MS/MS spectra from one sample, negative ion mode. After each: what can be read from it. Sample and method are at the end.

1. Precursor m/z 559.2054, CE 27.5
strong (>30%): 80.9651 [HO3S-] 96.9601 [HO4S-] 559.2061 [C22H39O14S- precursor]
medium (5-30%): 71.0138 [C3H3O2-] 79.9574 93.0346 [C6H5O-] 94.9808 [CH3O3S-] 164.9862 [C4H5O5S-] 173.0453 [C7H9O5-] 225.0073 [C6H9O7S-]
weak (<5%): 59.0137 61.9883 78.9859 85.0294 101.0244 106.9807 122.9758 125.0240 134.9761 148.9913 152.9860 179.1078 191.0563 209.1178 223.0972 285.0404 299.0434 479.0634
ID: C22H39O14S-; most likely C22H40O14S as [M-H]-. No structure assigned. Confidence 0.87.

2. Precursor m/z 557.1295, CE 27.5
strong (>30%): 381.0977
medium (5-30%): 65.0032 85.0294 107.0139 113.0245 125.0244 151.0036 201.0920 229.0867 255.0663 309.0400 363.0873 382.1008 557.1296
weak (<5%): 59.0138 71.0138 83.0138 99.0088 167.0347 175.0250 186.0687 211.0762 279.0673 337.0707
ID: C27H25O13-; most likely C27H26O13 as [M-H]-. No structure assigned.

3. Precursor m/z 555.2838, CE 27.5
strong (>30%): 80.9651 [HO3S-] 555.2837 [C25H47O11S- precursor]
medium (5-30%): 71.0137 [C3H3O2-] 78.9859 [CH3O2S-] 79.9573 94.9808 [CH3O3S-] 148.9913 [C4H5O4S-] 152.9863 [C3H5O5S-] 164.9861 [C4H5O5S-] 225.0074 [C6H9O7S-]
weak (<5%): 63.9622 73.0294 85.0294 [C4H5O2-] 87.0086 [C3H3O3-] 97.0295 101.0243 106.9808 [C2H3O3S-] 122.9759 [C2H3O4S-] 125.0242 [C6H5O3-] 134.9760 [C3H3O4S-] 182.9966 206.9966 [C6H7O6S-] 243.0176 255.2322 299.0442 [C9H15O9S-]
ID: Tentatively the lipid SQMG 16:0 (C25H48O11S, [M-H]-). Confidence 0.62.

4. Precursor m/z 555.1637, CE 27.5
strong (>30%): 209.1183 [C12H17O3-]
medium (5-30%): 59.0139 [C2H3O2-] 61.9883 71.0137 [C3H3O2-] 89.0244 [C3H5O3-] 96.9602 101.0247 [C4H5O3-] 179.0560 [C6H11O6-] 227.1289 [C12H19O4-] 253.0924 309.0776 324.1004 339.1237 [C14H24ClO7-]
weak (<5%): 78.9589 83.0502 85.0298 88.9882 93.0345 113.0245 [C5H5O3-] 119.0350 128.0349 161.0451 163.1129 165.1284 173.0455 191.0556 210.1227 281.0822 323.0919 379.0813 [C15H20ClO9- (C11H12O2 lost)] 445.2111
ID: C26H32ClO11-; most likely C26H32O11 as [M+Cl]-. No structure assigned. Confidence 0.73.
Possible structures for C26H32O11 [M+Cl]- (probability): COc1cc(C2Oc3c(OC)cc(C=CCOC4OC(CO)C(O)C(O)C4O)cc3C2CO)ccc1O (33%); COc1cc(CCCO)cc2c1OC(c1ccc3c(c1)OCO3)C2COC1OC(CO)C(O)C(O)C1O (8%); COc1cc(C2Oc3c(ccc(C=CCO)c3OC)C2COC2OC(CO)C(O)C(O)C2O)ccc1O (3%); none of these (56%)

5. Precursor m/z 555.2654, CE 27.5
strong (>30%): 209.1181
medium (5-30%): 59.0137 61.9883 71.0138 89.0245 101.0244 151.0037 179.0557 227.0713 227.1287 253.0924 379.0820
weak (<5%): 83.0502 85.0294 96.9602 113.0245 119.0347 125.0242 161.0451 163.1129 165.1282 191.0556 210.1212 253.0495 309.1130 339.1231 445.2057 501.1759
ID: By mass alone: 101.0244 C4H5O3-, 89.0245 C3H5O3-, 71.0138 C3H3O2-, 59.0137 C2H3O2-. Formula: undetermined. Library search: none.

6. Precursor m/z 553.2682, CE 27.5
strong (>30%): 80.9651 [HO3S-] 553.2683 [C25H45O11S- precursor]
medium (5-30%): 71.0137 [C3H3O2-] 78.9859 [CH3O2S-] 79.9574 94.9809 [CH3O3S-] 148.9915 [C4H5O4S-] 152.9861 [C3H5O5S-] 164.9862 [C4H5O5S-] 225.0072 [C6H9O7S-]
weak (<5%): 73.0294 85.0293 87.0088 [C3H3O3-] 97.0295 101.0242 [C4H5O3-] 106.9806 [C2H3O3S-] 122.9758 [C2H3O4S-] 125.0243 [C6H5O3-] 134.9758 [C3H3O4S-] 182.9971 206.9965 243.0183 253.2172 [C16H29O2-] 299.0439
ID: C25H45O11S-; most likely C25H46O11S as [M-H]-. No structure assigned. Confidence 0.99.

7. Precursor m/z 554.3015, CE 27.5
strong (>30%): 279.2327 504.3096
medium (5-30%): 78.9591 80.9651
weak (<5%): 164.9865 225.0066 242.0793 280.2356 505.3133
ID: Best ion formula, uncertain: C26H50ClNO7P-.

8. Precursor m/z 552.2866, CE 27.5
strong (>30%): 277.2173 [C18H29O2-] 502.2943
medium (5-30%): 78.9591
weak (<5%): 242.0794 278.2207 503.2998
ID: Tentatively the lipid LPC 18:3 (C26H48NO7P, [M+Cl]-). Confidence 0.60.

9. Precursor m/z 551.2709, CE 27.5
strong (>30%): 59.0138 [C2H3O2-] 507.2808
medium (5-30%): 61.9883 71.0138 [C3H3O2-] 73.0295 [C3H5O2-] 85.0295 [C4H5O2-] 89.0244 [C3H5O3-] 101.0245 [C4H5O3-] 113.0245 [C5H5O3-] 165.1285 [C11H17O-] 183.1390 [C11H19O2-] 227.1289 [C12H19O4-] 465.2709 [C22H41O10- (C3H2O3 lost)] 491.3221 508.2841
weak (<5%): 83.0141 93.0346 96.9601 119.0351 119.0506 [C8H7O-] 135.0452 161.0460 163.0401 173.0456 [C7H9O5-] 191.0560 303.2175 329.1596 341.1087 389.1796 447.2587 489.2700 509.3358
ID: C25H43O13-; most likely C25H44O13 as [M-H]-. No structure assigned. Confidence 0.86.

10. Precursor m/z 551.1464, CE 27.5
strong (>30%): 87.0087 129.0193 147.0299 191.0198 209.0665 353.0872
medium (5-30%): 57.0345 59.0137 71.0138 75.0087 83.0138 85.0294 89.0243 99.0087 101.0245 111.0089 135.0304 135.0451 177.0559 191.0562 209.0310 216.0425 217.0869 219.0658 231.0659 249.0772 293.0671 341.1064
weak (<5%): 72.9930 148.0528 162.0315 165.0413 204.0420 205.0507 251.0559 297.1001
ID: By mass alone: 111.0089 C5H3O3-, 101.0245 C4H5O3-, 99.0087 C4H3O3-, 89.0243 C3H5O3-, 87.0087 C3H3O3-, 85.0294 C4H5O2-, 83.0138 C4H3O2-, 75.0087 C2H3O3-, 71.0138 C3H3O2-, 59.0137 C2H3O2-, 57.0345 C3H5O-. Formula: undetermined. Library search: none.

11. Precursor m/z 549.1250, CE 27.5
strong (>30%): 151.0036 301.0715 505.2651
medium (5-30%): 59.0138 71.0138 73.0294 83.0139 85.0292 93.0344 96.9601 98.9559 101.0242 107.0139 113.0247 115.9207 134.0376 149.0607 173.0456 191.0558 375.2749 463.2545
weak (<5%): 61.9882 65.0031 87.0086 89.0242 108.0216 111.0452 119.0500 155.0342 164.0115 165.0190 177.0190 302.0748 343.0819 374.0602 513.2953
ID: C25H25O14-; most likely C25H26O14 as [M-H]-. No structure assigned.

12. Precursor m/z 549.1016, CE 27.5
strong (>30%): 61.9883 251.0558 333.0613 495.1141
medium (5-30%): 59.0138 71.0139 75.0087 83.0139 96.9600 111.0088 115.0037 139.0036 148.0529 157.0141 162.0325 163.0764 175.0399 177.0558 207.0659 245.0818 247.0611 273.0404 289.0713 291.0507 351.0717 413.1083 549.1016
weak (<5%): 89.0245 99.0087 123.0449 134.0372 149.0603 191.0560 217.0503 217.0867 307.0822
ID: By mass alone: 115.0037 C4H3O4-, 111.0088 C5H3O3-, 83.0139 C4H3O2-, 75.0087 C2H3O3-, 71.0139 C3H3O2-, 59.0138 C2H3O2-. Formula: undetermined. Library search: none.

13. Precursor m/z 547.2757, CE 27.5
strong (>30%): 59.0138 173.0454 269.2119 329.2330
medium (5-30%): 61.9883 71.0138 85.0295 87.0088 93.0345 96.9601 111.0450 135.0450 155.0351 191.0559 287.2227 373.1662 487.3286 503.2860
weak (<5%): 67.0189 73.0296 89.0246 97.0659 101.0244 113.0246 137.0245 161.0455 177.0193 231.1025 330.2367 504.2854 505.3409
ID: Best ion formula, uncertain: C26H43O12-.

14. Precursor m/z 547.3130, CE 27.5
strong (>30%): 251.2015 [C16H27O2-]
medium (5-30%): 59.0138 [C2H3O2-] 61.9883 253.0927 [C9H17O8-]
weak (<5%): 71.0139 89.0245 101.0243 252.2048
ID: Best ion formula, uncertain: C27H47O11-. Confidence 0.72.

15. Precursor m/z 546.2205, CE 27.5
strong (>30%): 59.0138 [C2H3O2-] 61.9883
medium (5-30%): 71.0139 [C3H3O2-] 96.9602 173.0456 [C7H9O5-] 177.0193 [C9H5O4-] 178.0225 191.0560 [C7H11O6-] 439.2335
weak (<5%): 85.0297 [C4H5O2-] 87.0089 93.0348 101.0244 [C4H5O3-] 113.0245 372.1545 397.2234 486.3156
ID: Best ion formula, uncertain: C24H36NO13-. Confidence 0.66.

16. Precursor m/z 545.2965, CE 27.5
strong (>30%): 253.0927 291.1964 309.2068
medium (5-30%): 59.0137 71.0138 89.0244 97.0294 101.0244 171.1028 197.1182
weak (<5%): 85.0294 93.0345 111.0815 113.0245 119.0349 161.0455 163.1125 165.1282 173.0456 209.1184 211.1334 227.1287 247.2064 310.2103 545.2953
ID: Composition C27H45O11-; not identified further.

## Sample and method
Organism listed for the study: Broussonetia papyrifera
Mass spectrometer: Q Exactive
Data set: Reference metabolome of Broussonetia papyrifera, several tissues, redundant spectra removed
